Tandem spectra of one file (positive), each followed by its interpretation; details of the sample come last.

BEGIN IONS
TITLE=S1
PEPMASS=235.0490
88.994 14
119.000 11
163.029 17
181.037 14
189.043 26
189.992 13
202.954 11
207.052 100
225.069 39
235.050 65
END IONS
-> Reads as metal adduct ion. (p = 0.86). Retention 31 s.

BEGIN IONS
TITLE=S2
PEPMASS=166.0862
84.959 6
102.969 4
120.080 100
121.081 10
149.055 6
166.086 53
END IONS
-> The ion is C9H12NO2+. This scan alone may not settle the call. (p = 0.98). Retention 39 s.
Peaks: 166.086: C9H12NO2+ (precursor); 120.080: C8H10N+

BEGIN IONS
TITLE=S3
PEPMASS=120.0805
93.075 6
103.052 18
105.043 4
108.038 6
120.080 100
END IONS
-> Tentative composition C8H10N+. Retention 40 s.

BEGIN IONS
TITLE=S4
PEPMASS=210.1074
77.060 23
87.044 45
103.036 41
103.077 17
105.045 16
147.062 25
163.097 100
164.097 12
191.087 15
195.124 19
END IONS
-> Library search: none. No confident formula. Low-mass fragments fit 105.045 C6H5N2+, 77.060 C3H9O2+. Retention 57 s.

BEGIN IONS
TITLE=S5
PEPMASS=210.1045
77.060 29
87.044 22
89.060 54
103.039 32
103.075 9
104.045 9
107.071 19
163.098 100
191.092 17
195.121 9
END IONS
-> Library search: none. No confident formula. Retention 59 s.

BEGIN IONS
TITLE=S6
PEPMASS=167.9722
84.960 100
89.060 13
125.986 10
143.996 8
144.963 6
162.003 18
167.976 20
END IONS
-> Reads as inorganic or metal-containing ion. (p = 0.80). Retention 74 s.

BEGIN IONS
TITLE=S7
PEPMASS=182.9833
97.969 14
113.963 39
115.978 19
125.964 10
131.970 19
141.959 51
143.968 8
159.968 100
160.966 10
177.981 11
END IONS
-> Reads as inorganic or metal-containing ion. (p = 0.80). Retention 80 s.

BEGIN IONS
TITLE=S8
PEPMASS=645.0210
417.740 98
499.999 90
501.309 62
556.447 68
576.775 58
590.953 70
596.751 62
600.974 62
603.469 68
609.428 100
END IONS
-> Reads as inorganic or metal-containing ion. (p = 0.65). Retention 82 s.

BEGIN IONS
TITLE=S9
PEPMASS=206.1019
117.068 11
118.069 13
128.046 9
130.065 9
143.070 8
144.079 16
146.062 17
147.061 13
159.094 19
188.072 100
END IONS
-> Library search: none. No confident formula. Low-mass fragments fit 143.070 C7H11O3+. Retention 95 s.

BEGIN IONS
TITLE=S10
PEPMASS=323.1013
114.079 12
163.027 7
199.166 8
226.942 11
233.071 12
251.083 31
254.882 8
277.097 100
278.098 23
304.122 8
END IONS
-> Tentative composition C18H15N2O4+. This scan alone may not settle the call. (p = 0.74). Retention 109 s.
Peaks: 277.097: C17H13N2O2+; 233.071: C15H9N2O+

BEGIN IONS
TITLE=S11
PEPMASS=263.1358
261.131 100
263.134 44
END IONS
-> Tentative composition C12H20N2NaO3+. Another ion of the same compound would help confirm this. Retention 111 s.

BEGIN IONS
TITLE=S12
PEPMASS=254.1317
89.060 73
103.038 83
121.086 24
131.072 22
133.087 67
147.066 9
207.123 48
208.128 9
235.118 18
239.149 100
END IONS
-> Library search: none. No confident formula. Low-mass fragments fit 103.038 C4H7O3+. Retention 112 s.

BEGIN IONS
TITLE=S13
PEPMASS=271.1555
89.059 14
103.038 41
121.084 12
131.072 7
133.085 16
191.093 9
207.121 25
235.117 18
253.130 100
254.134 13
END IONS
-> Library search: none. No confident formula. Retention 113 s.

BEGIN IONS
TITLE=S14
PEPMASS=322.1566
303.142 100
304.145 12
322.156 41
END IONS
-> Tentative composition C19H20N3O2+. This scan alone may not settle the call. Retention 121 s.

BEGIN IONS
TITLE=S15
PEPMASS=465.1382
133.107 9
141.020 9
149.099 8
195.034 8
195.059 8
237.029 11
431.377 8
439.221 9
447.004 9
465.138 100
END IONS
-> Tentative composition C20H26NaO11+. This scan alone may not settle the call. Retention 130 s.

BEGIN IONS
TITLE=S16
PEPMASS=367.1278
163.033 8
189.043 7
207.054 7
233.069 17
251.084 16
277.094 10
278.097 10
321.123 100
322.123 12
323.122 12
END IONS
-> Tentative composition C18H18F3N2O3+. This scan alone may not settle the call. Retention 130 s.

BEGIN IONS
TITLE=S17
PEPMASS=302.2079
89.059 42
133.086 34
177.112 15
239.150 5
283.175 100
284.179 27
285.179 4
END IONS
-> Likely magnesium adduct ion: MgC16H31O2Na+. (p = 0.53). Retention 131 s.

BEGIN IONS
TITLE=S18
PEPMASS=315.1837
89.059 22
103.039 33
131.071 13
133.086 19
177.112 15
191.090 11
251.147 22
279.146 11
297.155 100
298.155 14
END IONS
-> Likely magnesium adduct ion: MgC15H31O3S+. (p = 0.50). Retention 132 s.

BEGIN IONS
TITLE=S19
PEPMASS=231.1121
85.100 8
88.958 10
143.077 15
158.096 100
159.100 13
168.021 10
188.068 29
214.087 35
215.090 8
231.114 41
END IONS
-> Tentatively Tetrahydroharman-3-carboxylic acid, CC1NC(C(=O)O)Cc2c1[nH]c1ccccc21 (C13H14N2O2, [M+H]+). This scan alone may not settle the call. (p = 0.70). Retention 135 s.
Peaks: 231.114: C13H15N2O2+ (precursor); 214.087: C13H12NO2+; 158.096: C11H12N+
Ranked candidates for C13H14N2O2 [M+H]+: 70% Tetrahydroharman-3-carboxylic acid, CC1NC(C(=O)O)Cc2c1[nH]c1ccccc21; 30% something else

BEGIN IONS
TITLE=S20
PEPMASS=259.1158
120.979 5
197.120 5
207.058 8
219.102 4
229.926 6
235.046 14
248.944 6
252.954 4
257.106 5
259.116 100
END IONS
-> Tentative composition C15H16NO3+. The selected precursor is its M+1 isotope peak. Retention 136 s.

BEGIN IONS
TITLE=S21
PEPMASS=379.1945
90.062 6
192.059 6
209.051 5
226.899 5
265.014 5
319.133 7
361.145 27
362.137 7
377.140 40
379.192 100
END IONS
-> Tentative composition C15H32NaO9+. Another ion of the same compound would help confirm this. Retention 137 s.

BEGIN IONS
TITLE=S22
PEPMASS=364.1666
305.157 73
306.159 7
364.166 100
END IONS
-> Tentative composition C21H22N3O3+. This scan alone may not settle the call. Retention 144 s.

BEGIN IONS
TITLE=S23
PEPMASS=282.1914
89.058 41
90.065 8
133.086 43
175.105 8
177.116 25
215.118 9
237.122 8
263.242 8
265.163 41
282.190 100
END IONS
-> The ion is C12H28NO6+. Retention 145 s.

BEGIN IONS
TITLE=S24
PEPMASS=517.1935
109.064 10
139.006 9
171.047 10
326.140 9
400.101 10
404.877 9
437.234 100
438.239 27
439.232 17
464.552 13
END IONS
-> Tentative composition C18H38NaO13S+. Another ion of the same compound would help confirm this. (p = 0.61). Retention 147 s.
Peaks: 437.234: C18H38NaO10+; 171.047: C8H11O2S+; 139.006: C3H7O4S+; 109.064: C7H9O+

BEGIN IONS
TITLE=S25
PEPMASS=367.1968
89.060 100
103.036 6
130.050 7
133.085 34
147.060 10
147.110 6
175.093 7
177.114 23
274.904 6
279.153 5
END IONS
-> Likely formula C16H30O9 ([M+H]+, ion C16H31O9+). (p = 0.83). Retention 149 s.
Peaks: 89.060: C4H9O2+

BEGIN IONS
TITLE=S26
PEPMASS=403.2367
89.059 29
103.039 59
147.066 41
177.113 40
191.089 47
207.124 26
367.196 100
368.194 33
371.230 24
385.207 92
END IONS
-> Reads as metal adduct ion. (p = 0.55). Retention 149 s.

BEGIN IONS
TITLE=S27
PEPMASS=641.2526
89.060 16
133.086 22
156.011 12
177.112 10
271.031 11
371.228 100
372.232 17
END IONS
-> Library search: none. No confident formula. Low-mass fragments fit 89.060 C4H9O2+. Retention 150 s.

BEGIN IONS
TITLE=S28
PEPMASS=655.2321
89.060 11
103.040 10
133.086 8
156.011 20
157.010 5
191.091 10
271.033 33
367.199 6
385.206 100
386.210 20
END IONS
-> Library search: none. No confident formula. Low-mass fragments fit 103.040 C4H7O3+, 89.060 C4H9O2+. Retention 152 s.

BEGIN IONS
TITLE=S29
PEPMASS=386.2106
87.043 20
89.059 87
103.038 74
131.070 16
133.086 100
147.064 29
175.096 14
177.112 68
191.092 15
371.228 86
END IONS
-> Likely magnesium adduct ion: MgC13H34N2O9+. (p = 0.74). Retention 153 s.

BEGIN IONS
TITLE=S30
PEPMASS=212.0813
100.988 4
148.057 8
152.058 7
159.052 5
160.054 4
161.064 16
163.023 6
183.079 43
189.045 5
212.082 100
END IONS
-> Tentative composition C12H10N3O+. This scan alone may not settle the call. Retention 153 s.

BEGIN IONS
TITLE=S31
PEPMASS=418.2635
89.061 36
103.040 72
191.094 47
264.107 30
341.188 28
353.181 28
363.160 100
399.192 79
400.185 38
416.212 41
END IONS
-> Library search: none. No confident formula. Retention 154 s.

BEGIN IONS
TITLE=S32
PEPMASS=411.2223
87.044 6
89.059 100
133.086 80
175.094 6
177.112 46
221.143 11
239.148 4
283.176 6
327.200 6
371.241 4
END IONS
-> Tentative composition C18H35O10+. This scan alone may not settle the call. (p = 0.82). Retention 156 s.
Peaks: 327.200: C14H31O8+; 239.148: C10H23O6+; 89.059: C4H9O2+; 87.044: C4H7O2+

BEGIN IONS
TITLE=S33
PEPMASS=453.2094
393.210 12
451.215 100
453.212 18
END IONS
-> The ion is C18H38KO10+. Another ion of the same compound would help confirm this. Much of the strong signal is not assigned to this ion. Retention 158 s.

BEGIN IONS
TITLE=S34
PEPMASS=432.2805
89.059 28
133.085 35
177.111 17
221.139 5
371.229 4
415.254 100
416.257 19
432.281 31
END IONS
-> Likely Nonaethylene glycol, OCCOCCOCCOCCOCCOCCOCCOCCOCCO (C18H38O10, [M+NH4]+). Class: Organooxygen compounds. (p = 0.87). Retention 159 s.
Peaks: 432.281: C18H42NO10+ (precursor); 415.254: C18H39O10+; 371.229: C16H35O9+ (*OCCOCCOCCOCCOCCOCCOCCOCCO); 221.139: C10H21O5+ (*CCOCCOCCOCCOCCO); 89.059: C4H9O2+ (*CCOCCO)
Ranked candidates for C18H38O10 [M+NH4]+: 87% Nonaethylene glycol, OCCOCCOCCOCCOCCOCCOCCOCCOCCO; 13% something else

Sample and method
Organism: Homo sapiens
MS platform: maXis impact HD
Sample: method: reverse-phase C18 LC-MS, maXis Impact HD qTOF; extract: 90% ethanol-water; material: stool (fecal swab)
Title: American Gut Phase 1 - Metabolomics
